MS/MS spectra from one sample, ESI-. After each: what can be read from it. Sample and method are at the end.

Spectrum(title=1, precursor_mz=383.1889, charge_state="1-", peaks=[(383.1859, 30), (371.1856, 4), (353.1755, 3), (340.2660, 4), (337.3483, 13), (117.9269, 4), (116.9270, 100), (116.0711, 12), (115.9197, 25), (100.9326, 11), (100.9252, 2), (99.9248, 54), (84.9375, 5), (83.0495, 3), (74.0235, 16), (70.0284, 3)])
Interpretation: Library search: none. No confident formula. Small ions: 116.0711 C5H10NO2-, 74.0235 C2H4NO2-. Commonly read as 74.0235 (glycinate), though other structures fit.

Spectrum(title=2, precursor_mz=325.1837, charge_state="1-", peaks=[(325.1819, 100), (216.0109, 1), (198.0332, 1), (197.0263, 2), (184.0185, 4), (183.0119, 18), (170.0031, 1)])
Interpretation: Composition C18H29O3S-; not identified further.

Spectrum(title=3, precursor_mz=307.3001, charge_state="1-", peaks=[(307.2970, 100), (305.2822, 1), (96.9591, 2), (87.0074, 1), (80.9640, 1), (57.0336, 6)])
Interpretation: Ion C21H39O-, likely [M-H]- of C21H40O; structure open. Confidence 0.87.
Peak formulas, by exact mass: 57.0336 = C3H5O-; 307.2970 = C21H39O- (precursor)
Structure candidates for C21H40O [M-H]-, most likely first: henicos-12-en-2-one, CCCCCCCCC=CCCCCCCCCCC(C)=O 0.08; henicos-11-en-2-one, CCCCCCCCCC=CCCCCCCCCC(C)=O 0.04; henicos-9-en-2-one, CCCCCCCCCCCC=CCCCCCCC(C)=O 0.04; henicos-14-en-2-one, CCCCCCC=CCCCCCCCCCCCC(C)=O 0.04; none of these 0.80

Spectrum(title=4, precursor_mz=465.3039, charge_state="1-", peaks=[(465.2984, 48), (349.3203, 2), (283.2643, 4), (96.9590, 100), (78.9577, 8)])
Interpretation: Tentatively cholesterol sulfate, CC(C)CCCC(C)C1CCC2C3CC=C4CC(OS(=O)(=O)O)CCC4(C)C3CCC12C (C27H46O4S, [M-H]-). Confidence 0.50.
Peak formulas, by exact mass: 96.9590 = HO4S-; 465.2984 = C27H45O4S- (precursor)
Structure candidates for C27H46O4S [M-H]-, most likely first: cholesterol sulfate, CC(C)CCCC(C)C1CCC2C3CC=C4CC(OS(=O)(=O)O)CCC4(C)C3CCC12C 0.50; CC(CCC(C)(C)C)C1CCC2C3CC=C4CC(OS(=O)(=O)O)CCC4(C)C3CCC12C 0.11; CC(C)CCCC(C)C1CC2C3CC=C4CC(OS(=O)(=O)O)CCC4(C)C3CCC2(C)C1 0.04; none of these 0.35

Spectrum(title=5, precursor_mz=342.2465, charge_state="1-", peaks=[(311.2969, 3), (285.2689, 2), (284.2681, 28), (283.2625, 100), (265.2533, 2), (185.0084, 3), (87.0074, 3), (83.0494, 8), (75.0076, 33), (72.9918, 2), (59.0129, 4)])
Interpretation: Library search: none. No confident formula. Small ions: 83.0494 C5H7O-, 75.0076 C2H3O3-.

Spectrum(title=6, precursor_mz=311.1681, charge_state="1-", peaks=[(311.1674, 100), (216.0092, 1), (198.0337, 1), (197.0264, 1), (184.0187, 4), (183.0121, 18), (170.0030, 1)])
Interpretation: Ion formula probably C17H27O3S-. The call may need more than this one scan.

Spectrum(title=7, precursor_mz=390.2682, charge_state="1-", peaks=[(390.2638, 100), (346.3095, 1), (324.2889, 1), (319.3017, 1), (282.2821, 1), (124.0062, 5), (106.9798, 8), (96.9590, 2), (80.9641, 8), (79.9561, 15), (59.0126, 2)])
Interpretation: Tentatively Tau-C18:0, CCCCCCCCCCCCCCCCCC(=O)NCCS(=O)(=O)O or a related isomer (C20H41NO4S, [M-H]-). Confidence 0.59.
Peak formulas, by exact mass: 59.0126 = C2H3O2-; 80.9641 = HO3S-; 96.9590 = HO4S-; 106.9798 = C2H3O3S-; 124.0062 = C2H6NO3S-; 324.2889 = C20H38NO2- (loss of H2O2S); 390.2638 = C20H40NO4S- (precursor)
Structure candidates for C20H41NO4S [M-H]-, most likely first: Tau-C18:0, CCCCCCCCCCCCCCCCCC(=O)NCCS(=O)(=O)O 0.59; none of these 0.41

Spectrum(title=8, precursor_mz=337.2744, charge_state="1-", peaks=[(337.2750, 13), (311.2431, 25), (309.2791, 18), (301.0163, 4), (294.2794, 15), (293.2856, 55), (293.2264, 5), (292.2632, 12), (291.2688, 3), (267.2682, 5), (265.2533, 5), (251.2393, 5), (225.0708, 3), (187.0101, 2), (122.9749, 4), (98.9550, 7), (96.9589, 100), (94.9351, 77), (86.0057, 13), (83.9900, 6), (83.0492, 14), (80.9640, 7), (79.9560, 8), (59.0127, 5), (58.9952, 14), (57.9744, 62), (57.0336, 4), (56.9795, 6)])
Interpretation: Ion formula probably C21H37O3-.

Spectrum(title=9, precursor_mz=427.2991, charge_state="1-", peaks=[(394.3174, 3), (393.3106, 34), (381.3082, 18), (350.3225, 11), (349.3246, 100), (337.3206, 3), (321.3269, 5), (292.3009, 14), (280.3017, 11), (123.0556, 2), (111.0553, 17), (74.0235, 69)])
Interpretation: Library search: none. No confident formula. Small ions: 111.0553 C5H7N2O-, 74.0235 C2H4NO2-. Commonly read as 74.0235 (glycinate), though other structures fit.

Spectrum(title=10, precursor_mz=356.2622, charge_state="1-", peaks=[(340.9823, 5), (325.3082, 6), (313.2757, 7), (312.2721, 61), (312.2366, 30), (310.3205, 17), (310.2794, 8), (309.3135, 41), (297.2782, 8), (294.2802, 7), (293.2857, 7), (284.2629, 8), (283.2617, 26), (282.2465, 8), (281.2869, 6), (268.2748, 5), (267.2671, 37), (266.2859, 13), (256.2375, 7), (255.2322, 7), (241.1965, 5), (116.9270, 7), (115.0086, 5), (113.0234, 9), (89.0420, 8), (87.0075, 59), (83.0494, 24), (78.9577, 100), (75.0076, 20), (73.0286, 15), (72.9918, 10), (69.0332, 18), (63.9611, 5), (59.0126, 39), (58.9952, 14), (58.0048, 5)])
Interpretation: Ion C20H38NO2S-, likely [M-H]- of C20H39NO2S; structure open.

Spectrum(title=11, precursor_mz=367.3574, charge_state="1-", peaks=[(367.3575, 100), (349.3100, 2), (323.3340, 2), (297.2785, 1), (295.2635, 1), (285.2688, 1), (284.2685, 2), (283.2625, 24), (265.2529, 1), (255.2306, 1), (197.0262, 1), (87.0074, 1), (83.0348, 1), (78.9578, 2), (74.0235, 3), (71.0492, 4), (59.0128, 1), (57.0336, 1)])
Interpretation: Ion C24H47O2-, likely [M-H]- of C24H48O2; structure open. Confidence 0.83.
Peak formulas, by exact mass: 71.0492 = C4H7O-; 255.2306 = C16H31O2-; 283.2625 = C18H35O2- (loss of C6H12); 367.3575 = C24H47O2- (precursor)

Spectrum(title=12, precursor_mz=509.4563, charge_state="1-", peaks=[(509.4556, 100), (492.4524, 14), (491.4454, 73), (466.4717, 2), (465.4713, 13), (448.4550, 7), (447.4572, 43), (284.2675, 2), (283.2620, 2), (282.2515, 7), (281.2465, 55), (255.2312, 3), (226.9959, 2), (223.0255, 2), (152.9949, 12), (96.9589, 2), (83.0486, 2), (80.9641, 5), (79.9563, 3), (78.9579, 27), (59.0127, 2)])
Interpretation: Ion C32H61O4-, likely [M-H]- of C32H62O4; structure open. Confidence 0.99.
Peak formulas, by exact mass: 281.2465 = C18H33O2-; 491.4454 = C32H59O3- (loss of H2O); 509.4556 = C32H61O4- (precursor)
Structure candidates for C32H62O4 [M-H]-, most likely first: dotriacontanedioic acid, O=C(O)CCCCCCCCCCCCCCCCCCCCCCCCCCCCCCC(=O)O 0.10; none of these 0.90

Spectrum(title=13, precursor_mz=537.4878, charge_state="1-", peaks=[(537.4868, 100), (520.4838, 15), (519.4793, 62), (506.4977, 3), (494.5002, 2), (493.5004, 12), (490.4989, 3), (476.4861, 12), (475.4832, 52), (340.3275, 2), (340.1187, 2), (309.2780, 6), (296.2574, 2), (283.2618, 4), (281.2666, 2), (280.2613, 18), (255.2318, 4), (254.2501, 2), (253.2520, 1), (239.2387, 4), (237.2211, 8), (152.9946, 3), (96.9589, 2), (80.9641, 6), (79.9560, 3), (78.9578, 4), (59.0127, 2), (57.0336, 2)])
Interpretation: Ion C34H65O4-, likely [M-H]- of C34H66O4; structure open.

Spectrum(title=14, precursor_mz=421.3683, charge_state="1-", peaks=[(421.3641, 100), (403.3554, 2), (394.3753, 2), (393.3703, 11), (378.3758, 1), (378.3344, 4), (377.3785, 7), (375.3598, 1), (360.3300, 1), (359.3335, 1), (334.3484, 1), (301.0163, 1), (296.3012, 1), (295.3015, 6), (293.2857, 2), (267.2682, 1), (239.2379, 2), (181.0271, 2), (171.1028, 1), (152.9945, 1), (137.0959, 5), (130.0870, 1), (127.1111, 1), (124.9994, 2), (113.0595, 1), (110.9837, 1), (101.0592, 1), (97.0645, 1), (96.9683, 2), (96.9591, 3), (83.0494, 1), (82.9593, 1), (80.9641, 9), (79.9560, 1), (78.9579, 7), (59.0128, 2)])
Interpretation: Composition C27H49O3-; not identified further. A better scan would help confirm this.

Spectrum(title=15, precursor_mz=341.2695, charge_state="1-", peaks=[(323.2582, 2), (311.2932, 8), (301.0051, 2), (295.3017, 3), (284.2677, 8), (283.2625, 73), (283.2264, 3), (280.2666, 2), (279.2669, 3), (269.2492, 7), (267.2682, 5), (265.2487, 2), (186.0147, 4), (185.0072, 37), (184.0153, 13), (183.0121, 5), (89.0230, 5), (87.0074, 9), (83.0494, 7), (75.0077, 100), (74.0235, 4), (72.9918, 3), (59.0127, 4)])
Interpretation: Likely FAHFA 18:0/2:0, CCCCCCCCCCCCCCCCCC(=O)OCC(=O)O or a close isomer (C20H38O4, [M-H]-). Confidence 0.75.
Peak formulas, by exact mass: 75.0077 = C2H3O3-; 83.0494 = C5H7O-; 87.0074 = C3H3O3-; 89.0230 = C3H5O3-; 267.2682 = C18H35O- (loss of C2H2O3); 283.2625 = C18H35O2- (loss of C2H2O2)

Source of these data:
Organism listed for the study: Rattus norvegicus
Acquired on: Thermo Q Exactive HF-X Orbitrap
Run details: method: negative ion mode, reversed phase HSS T3; material: Rat H9C2 cell line; chromatography: Reversed phase; ACQUITY UPLC HSS T3 (100 x 2.1mm,1.8um)
Project: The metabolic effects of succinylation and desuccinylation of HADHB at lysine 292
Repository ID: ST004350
